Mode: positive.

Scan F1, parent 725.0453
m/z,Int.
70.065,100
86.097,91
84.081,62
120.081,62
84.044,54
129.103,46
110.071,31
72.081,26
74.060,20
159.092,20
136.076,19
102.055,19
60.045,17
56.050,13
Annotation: By mass alone: 159.092 C10H11N2+, 136.076 C8H10NO+, 129.103 C6H13N2O+, 120.081 C8H10N+, 110.071 C5H8N3+, 102.055 C4H8NO2+, 86.097 C5H12N+, 84.081 C5H10N+, 84.044 C4H6NO+, 74.060 C3H8NO+, 72.081 C4H10N+, 70.065 C4H8N+, 60.045 C2H6NO+, 56.050 C3H6N+. Commonly read as 159.092 (tryptophan immonium), 136.076 (tyrosine immonium), 120.081 (phenylalanine immonium), though other structures fit. Observed at 4.7 min.

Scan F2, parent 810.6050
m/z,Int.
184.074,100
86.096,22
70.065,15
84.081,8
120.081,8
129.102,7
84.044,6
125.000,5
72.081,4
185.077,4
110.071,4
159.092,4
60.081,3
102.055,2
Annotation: By mass alone: 129.102 C6H13N2O+, 120.081 C8H10N+, 86.096 C5H12N+, 84.081 C5H10N+, 84.044 C4H6NO+, 70.065 C4H8N+. Observed at 4.8 min.

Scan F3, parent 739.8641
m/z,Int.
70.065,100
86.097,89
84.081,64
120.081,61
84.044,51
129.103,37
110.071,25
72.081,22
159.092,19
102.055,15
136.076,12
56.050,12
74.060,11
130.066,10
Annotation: By mass alone: 159.092 C10H11N2+, 136.076 C8H10NO+, 130.066 C9H8N+, 129.103 C6H13N2O+, 120.081 C8H10N+, 110.071 C5H8N3+, 102.055 C4H8NO2+, 86.097 C5H12N+, 84.081 C5H10N+, 84.044 C4H6NO+, 74.060 C3H8NO+, 72.081 C4H10N+, 70.065 C4H8N+, 56.050 C3H6N+. Commonly read as 159.092 (tryptophan immonium), 120.081 (phenylalanine immonium), 110.071 (histidine immonium), though other structures fit. Observed at 4.9 min.

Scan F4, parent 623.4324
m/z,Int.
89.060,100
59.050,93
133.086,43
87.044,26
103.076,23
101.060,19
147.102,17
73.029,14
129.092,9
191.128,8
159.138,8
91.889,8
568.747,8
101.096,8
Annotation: By mass alone: 159.138 C9H19O2+, 147.102 C7H15O3+, 133.086 C6H13O3+, 129.092 C7H13O2+, 103.076 C5H11O2+, 101.096 C6H13O+, 101.060 C5H9O2+, 89.060 C4H9O2+, 87.044 C4H7O2+, 73.029 C3H5O2+, 59.050 C3H7O+. Commonly read as 133.086 (polyethylene glycol unit), 89.060 (polyethylene glycol unit), though other structures fit. Observed at 6.9 min.

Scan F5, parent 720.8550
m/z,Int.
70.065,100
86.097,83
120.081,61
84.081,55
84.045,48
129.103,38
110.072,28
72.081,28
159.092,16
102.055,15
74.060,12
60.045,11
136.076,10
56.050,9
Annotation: Formula candidates: C14H17BrCl2KN2O20+ (92% of fragment height). If right, neutral C14H17BrCl2N2O20, [M+K]+. Assuming C14H17BrCl2KN2O20+: main product ions: 136.076 C8H10NO+, 129.103 C6H13N2O+, 120.081 C8H10N+, 102.055 C4H8NO2+, 86.097 C5H12N+, 84.081 C5H10N+, 84.045 C4H6NO+, 74.060 C3H8NO+, 72.081 C4H10N+, 70.065 C4H8N+, 60.045 C2H6NO+, 56.050 C3H6N+. Observed at 4.6 min.

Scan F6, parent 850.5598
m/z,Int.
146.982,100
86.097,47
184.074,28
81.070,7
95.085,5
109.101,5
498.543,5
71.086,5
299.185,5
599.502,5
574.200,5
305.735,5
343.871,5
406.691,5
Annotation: By mass alone: 109.101 C8H13+, 95.085 C7H11+, 86.097 C5H12N+, 81.070 C6H9+, 71.086 C5H11+. Observed at 8.2 min.

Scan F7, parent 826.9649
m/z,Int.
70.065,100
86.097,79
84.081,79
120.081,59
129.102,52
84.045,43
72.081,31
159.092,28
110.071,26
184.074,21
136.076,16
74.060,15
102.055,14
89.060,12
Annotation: By mass alone: 159.092 C10H11N2+, 136.076 C8H10NO+, 129.102 C6H13N2O+, 120.081 C8H10N+, 110.071 C5H8N3+, 102.055 C4H8NO2+, 89.060 C4H9O2+, 86.097 C5H12N+, 84.081 C5H10N+, 84.045 C4H6NO+, 74.060 C3H8NO+, 72.081 C4H10N+, 70.065 C4H8N+. Commonly read as 159.092 (tryptophan immonium), 136.076 (tyrosine immonium), 120.081 (phenylalanine immonium), though other structures fit. Observed at 5.4 min.

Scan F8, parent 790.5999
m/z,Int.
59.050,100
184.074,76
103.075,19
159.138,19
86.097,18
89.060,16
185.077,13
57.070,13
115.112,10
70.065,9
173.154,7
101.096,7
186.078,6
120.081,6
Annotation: By mass alone: 173.154 C10H21O2+, 159.138 C9H19O2+, 120.081 C8H10N+, 115.112 C7H15O+, 103.075 C5H11O2+, 101.096 C6H13O+, 89.060 C4H9O2+, 86.097 C5H12N+, 70.065 C4H8N+, 59.050 C3H7O+, 57.070 C4H9+. Commonly read as 89.060 (polyethylene glycol unit), though other structures fit. Observed at 5.5 min.

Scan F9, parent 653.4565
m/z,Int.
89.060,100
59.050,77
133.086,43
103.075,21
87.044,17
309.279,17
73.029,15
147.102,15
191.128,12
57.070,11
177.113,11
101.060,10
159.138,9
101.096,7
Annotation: By mass alone: 159.138 C9H19O2+, 147.102 C7H15O3+, 133.086 C6H13O3+, 103.075 C5H11O2+, 101.096 C6H13O+, 101.060 C5H9O2+, 89.060 C4H9O2+, 87.044 C4H7O2+, 73.029 C3H5O2+, 59.050 C3H7O+, 57.070 C4H9+. Commonly read as 133.086 (polyethylene glycol unit), 89.060 (polyethylene glycol unit), though other structures fit. Observed at 6.9 min.

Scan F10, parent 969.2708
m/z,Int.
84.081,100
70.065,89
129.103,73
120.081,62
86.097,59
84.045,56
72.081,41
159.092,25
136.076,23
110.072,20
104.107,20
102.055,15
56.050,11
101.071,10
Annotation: By mass alone: 159.092 C10H11N2+, 136.076 C8H10NO+, 129.103 C6H13N2O+, 120.081 C8H10N+, 110.072 C5H8N3+, 104.107 C5H14NO+, 102.055 C4H8NO2+, 101.071 C4H9N2O+, 86.097 C5H12N+, 84.081 C5H10N+, 84.045 C4H6NO+, 72.081 C4H10N+, 70.065 C4H8N+, 56.050 C3H6N+. Commonly read as 159.092 (tryptophan immonium), 136.076 (tyrosine immonium), 120.081 (phenylalanine immonium), though other structures fit. Observed at 5.2 min.

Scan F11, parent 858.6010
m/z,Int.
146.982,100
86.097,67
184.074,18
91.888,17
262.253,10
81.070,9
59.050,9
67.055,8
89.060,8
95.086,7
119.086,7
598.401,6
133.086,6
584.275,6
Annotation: Tentative composition C50H85NO8P+. Much of the strong signal is not assigned to this ion. Observed at 7.3 min.

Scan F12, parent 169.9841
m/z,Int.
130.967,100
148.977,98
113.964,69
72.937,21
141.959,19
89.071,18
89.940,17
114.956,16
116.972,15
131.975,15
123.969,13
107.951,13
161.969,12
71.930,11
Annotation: Reads as inorganic or metal-containing ion. Observed at 8.3 min.

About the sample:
Organism or sample type: Homo sapiens
Instrument: Q Exactive
Study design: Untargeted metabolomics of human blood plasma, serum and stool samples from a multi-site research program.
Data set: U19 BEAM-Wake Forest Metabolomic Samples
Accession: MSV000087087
